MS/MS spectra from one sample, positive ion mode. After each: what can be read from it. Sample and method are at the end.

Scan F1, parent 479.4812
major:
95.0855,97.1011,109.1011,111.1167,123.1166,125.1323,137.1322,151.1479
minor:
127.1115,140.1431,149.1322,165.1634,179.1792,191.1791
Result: Tentatively the lipid FA 32:1 (C32H62O2, [M+H]+). This scan alone may not settle the call. Retention time: 2835 s.
Peaks: 95.0855: C7H11+ | 97.1011: C7H13+ | 109.1011: C8H13+ | 111.1167: C8H15+ | 123.1166: C9H15+ | 125.1323: C9H17+ | 127.1115: C8H15O+ | 137.1322: C10H17+ | 149.1322: C11H17+ | 151.1479: C11H19+ | 165.1634: C12H21+ | 179.1792: C13H23+ | 191.1791: C14H23+

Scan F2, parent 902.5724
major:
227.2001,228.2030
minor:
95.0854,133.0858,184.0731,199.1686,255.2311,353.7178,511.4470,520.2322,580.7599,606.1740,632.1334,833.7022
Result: Tentatively the lipid PI 38:5 (C47H81O13P, [M+NH4]+). This ion alone may not settle the call. Retention time: 2839 s.
Peaks: 95.0854: C7H11+ | 184.0731: C5H15NO4P+ | 199.1686: C12H23O2+ | 227.2001: C14H27O2+ | 255.2311: C16H31O2+

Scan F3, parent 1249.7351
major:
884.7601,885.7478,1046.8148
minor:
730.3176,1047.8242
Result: Tentatively CCCCCCCCCCCCCC=CC(O)C(COC1OC(CO)C(OC2OC(CO)C(OC3OC(CO)C(O)C(O)C3NC(C)=O)C(OC3OC(CO)C(O)C(O)C3O)C2O)C(O)C1O)NC(=O)CCCCCCCCCCCCCCC or a related isomer (C60H110N2O23, [M+Na]+). Class: Sphingolipids. This scan alone may not settle the call. Retention time: 2842 s.

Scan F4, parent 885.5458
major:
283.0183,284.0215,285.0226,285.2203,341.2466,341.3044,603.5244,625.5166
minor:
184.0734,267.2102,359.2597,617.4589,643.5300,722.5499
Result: Composition C47H82O13P+; not identified further. Class: Glycerophospholipids. Retention time: 2844 s.
Peaks: 267.2102: C20H27+ | 285.2203: C20H29O+ | 341.3044: C21H41O3+ | 617.4589: C34H65O9+ | 643.5300: C41H71O5+

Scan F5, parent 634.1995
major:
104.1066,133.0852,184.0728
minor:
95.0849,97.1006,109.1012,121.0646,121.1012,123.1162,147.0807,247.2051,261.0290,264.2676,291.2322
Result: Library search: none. No formula scored well. Fragments with one fitting formula: 123.1162 C9H15+, 121.1012 C9H13+, 109.1012 C8H13+, 104.1066 C5H14NO+, 97.1006 C7H13+, 95.0849 C7H11+. Possible markers: 104.1066 (choline). Retention time: 2863 s.

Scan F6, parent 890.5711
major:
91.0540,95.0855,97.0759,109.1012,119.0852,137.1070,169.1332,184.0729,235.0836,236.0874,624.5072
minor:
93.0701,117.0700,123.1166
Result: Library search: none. No formula scored well. Fragments with one fitting formula: 137.1070 C8H13N2+, 123.1166 C9H15+, 119.0852 C9H11+, 117.0700 C9H9+, 109.1012 C8H13+, 97.0759 C5H9N2+, 95.0855 C7H11+, 93.0701 C7H9+, 91.0540 C7H7+. Possible markers: 91.0540 (benzyl or tropylium). Retention time: 2868 s.

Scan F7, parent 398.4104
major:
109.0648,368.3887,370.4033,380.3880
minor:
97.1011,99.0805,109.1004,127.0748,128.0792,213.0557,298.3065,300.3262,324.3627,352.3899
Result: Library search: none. No formula scored well. Fragments with one fitting formula: 109.1004 C8H13+, 109.0648 C7H9O+, 99.0805 C6H11O+, 97.1011 C7H13+. Retention time: 2870 s.

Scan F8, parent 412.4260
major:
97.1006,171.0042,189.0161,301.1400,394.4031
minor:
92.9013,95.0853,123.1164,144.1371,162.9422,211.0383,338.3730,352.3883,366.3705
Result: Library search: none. No formula scored well. Fragments with one fitting formula: 123.1164 C9H15+, 97.1006 C7H13+, 95.0853 C7H11+. Retention time: 2873 s.

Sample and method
Sample origin: Homo sapiens
MS platform: LTQ Orbitrap Velos
Treatment: icMERS-CoV infection
Time: 48 h
Material: primary lung fibroblasts
Method: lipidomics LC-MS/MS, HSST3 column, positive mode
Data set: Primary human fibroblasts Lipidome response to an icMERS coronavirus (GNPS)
